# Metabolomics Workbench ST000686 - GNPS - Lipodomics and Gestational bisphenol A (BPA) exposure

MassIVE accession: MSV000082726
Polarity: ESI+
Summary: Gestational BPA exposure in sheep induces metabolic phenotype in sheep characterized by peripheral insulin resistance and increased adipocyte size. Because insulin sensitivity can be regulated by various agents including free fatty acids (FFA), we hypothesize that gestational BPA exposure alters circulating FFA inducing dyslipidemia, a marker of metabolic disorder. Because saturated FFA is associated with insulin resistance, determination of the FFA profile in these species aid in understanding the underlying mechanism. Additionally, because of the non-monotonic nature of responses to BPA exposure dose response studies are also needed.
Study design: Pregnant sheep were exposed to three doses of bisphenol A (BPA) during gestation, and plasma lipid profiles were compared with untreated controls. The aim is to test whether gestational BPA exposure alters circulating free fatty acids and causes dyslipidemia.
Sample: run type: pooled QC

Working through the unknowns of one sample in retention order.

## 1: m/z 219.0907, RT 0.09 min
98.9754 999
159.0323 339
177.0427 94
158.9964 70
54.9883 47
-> Likely metal adduct ion.

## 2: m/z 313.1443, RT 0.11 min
149.0226 999 C8H5O3+
91.0544 820 C7H7+
205.0862 242 C12H13O3+
313.1419 179 C19H21O4+ precursor
239.0710 59 C15H11O3+ loss of C4H10O
210.9260 41
-> Likely Benzyl butyl phthalate, CCCCOC(=O)c1ccccc1C(=O)OCc1ccccc1 or a close isomer (C19H20O4, [M+H]+). Likely class: Benzene and substituted derivatives.
Candidates for C19H20O4 [M+H]+, with the chance of each: Benzyl butyl phthalate, CCCCOC(=O)c1ccccc1C(=O)OCc1ccccc1 (45%) | not listed (55%)

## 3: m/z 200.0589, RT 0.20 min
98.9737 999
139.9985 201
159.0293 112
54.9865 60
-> Reads as calcium adduct ion (CaC7H14NO3+).

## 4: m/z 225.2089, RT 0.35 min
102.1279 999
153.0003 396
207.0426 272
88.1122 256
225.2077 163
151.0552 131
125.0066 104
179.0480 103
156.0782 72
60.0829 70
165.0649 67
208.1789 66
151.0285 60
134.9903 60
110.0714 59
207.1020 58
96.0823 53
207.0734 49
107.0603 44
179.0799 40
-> Fragments with one fitting formula: 102.1279 C6H16N+, 88.1122 C5H14N+. No formula scored well. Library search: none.

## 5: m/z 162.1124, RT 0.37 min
162.1122 999 C7H16NO3+ precursor
103.0391 168 C4H7O3+ loss of C3H9N
60.0825 135
85.0290 83 C4H5O2+ loss of C3H11NO
102.0910 82 C5H12NO+ loss of C2H4O2
58.0669 36
80.9483 25
57.0355 24
59.0753 14
-> Best ion formula, uncertain: C7H16NO3+. A better scan would help confirm this.

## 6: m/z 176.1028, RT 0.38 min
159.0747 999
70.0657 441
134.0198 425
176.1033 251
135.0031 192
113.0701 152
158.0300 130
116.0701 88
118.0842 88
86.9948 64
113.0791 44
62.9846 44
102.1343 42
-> Likely Citrulline, NC(=O)NCCCC(N)C(=O)O (C6H13N3O3, [M+H]+).

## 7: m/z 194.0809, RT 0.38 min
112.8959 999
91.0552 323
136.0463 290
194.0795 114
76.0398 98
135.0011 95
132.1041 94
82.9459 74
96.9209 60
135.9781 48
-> The ion is C10H12NO3+. A better scan would help confirm this.

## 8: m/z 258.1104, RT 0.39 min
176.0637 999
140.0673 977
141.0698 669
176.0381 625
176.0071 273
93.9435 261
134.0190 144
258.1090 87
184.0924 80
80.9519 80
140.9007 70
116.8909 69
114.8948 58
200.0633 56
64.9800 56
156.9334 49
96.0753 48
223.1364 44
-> Best ion formula, uncertain: C8H21NO6P+. A better scan would help confirm this. Some main peaks are unassigned, so the spectrum may be mixed.

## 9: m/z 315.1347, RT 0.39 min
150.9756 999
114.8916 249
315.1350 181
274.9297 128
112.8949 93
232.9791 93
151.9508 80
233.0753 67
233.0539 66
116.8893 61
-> Tentative formulas, best first: C14H23ClF3O2+ (39% of fragment height). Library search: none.

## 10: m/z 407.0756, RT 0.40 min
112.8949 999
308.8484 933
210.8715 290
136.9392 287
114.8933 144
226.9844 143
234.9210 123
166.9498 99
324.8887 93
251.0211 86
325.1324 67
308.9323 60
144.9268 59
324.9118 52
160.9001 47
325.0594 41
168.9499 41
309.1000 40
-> Likely inorganic or metal-containing ion.

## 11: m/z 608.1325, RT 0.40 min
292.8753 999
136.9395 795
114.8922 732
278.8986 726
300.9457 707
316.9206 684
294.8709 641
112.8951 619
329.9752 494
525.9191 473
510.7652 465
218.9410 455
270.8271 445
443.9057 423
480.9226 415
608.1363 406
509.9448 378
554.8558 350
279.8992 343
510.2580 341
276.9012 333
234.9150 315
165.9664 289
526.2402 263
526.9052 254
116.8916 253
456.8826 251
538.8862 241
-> Likely inorganic or metal-containing ion.

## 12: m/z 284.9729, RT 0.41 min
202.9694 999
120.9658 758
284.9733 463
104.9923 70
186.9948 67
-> Likely inorganic or metal-containing ion.

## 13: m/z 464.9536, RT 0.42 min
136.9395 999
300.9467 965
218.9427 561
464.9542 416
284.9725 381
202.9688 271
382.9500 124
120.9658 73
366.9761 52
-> Likely inorganic or metal-containing ion.

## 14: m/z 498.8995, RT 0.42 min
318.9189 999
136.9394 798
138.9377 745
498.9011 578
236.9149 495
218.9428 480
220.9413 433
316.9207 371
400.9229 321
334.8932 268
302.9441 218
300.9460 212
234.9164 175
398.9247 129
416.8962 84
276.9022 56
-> Likely inorganic or metal-containing ion.

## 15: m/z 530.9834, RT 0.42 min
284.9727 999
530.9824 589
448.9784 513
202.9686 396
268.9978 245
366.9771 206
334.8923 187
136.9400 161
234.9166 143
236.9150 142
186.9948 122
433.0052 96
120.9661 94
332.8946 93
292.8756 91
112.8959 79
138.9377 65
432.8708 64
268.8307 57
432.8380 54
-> Likely inorganic or metal-containing ion.
